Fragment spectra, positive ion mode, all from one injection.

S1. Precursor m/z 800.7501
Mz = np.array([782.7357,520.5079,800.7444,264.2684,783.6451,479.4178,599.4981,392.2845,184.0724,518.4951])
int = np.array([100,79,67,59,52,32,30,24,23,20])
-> Tentatively the lipid Cer 52:4;O3 (C52H97NO4, [M+H]+). Confidence 0.56. Eluted at 9.5 min.

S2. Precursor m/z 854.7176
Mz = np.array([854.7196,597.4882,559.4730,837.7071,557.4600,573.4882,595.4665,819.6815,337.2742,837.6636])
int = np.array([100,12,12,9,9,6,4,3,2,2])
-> Mass differences fit H2O + NH3 to 819.6815. Likely formula C54H92O6 ([M+NH4]+, ion C54H96NO6+). This scan alone may not settle the call. Confidence 0.75. Eluted at 9.7 min.

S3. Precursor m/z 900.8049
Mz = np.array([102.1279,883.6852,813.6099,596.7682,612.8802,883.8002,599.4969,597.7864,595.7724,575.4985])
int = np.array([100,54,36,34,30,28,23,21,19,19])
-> Ion formula probably C57H106NO6+. Eluted at 9.8 min.

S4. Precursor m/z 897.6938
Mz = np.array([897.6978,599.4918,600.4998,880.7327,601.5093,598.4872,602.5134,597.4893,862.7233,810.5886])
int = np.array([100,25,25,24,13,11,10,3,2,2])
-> The ion is C57H94NaO6+. This ion alone may not settle the call. Eluted at 9.9 min.

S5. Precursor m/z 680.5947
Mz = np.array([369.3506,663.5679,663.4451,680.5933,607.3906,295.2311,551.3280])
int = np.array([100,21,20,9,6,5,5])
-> Mass differences fit NH3 to 663.5679. Tentatively CCCc1oc(CCCCCCCCC(=O)OC2CCC3(C)C(=CCC4C3CCC3(C)C(C(C)CCCC(C)C)CCC43)C2)c(C)c1C or a related isomer (C45H74O3, [M+NH4]+). Likely class: Steroids and steroid derivatives. Confidence 0.52. Eluted at 10.1 min.

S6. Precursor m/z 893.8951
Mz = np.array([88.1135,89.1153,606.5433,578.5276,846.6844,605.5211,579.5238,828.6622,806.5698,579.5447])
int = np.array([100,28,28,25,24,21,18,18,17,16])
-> Formula: undetermined. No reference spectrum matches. Eluted at 10.2 min.

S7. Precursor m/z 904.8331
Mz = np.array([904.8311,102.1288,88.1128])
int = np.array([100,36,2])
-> Ion formula probably C57H110NO6+. This scan alone may not settle the call. Confidence 0.75. Eluted at 10.2 min.

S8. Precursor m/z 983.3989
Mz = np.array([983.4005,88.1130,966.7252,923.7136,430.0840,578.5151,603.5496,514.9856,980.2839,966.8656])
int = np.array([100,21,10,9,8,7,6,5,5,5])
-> Small ions: 88.1130 C5H14N+. Formula: undetermined. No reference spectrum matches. Eluted at 10.5 min.

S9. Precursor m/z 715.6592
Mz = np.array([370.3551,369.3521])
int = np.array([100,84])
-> Tentative formulas, best first: C42H87N2O6+, score 0.09. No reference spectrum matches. Eluted at 10.6 min.

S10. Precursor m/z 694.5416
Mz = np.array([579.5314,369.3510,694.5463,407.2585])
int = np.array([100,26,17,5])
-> Ion formula probably C37H77NO8P+. Eluted at 11.1 min.

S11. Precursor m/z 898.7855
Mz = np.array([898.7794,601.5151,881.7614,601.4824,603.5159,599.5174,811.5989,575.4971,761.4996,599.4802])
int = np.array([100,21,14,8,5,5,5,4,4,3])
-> Mass differences fit NH3 to 881.7614. Formula: undetermined. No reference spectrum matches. Eluted at 12.2 min.

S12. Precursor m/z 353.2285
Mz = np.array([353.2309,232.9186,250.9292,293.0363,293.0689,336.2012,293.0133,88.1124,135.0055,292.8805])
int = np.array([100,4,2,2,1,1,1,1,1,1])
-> Mass differences fit NH3 to 336.2012. Small ions: 88.1124 C5H14N+. Formula: undetermined. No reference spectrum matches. Eluted at 15.5 min.

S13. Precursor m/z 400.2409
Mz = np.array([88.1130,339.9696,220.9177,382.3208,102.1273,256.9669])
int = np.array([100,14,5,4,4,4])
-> Small ions: 88.1130 C5H14N+. Tentative formulas, best first: C23H34N3OS+, score 0.16. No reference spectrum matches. Eluted at 17.0 min.

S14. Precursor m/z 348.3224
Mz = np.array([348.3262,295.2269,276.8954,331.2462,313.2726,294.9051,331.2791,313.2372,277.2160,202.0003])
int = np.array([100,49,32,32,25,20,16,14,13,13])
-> Formula: undetermined. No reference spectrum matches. Eluted at 17.7 min.

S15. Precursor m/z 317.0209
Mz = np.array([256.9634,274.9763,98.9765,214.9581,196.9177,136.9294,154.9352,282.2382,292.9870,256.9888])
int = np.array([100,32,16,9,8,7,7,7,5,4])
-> Likely inorganic or metal-containing ion. Confidence 0.80. Eluted at 18.5 min.

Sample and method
Run details: method: reversed phase LC-QTOF; run type: pooled QC
Title: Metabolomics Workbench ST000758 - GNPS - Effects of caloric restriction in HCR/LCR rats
Tags: Metabolomics Workbench, ST000758, MS analysis
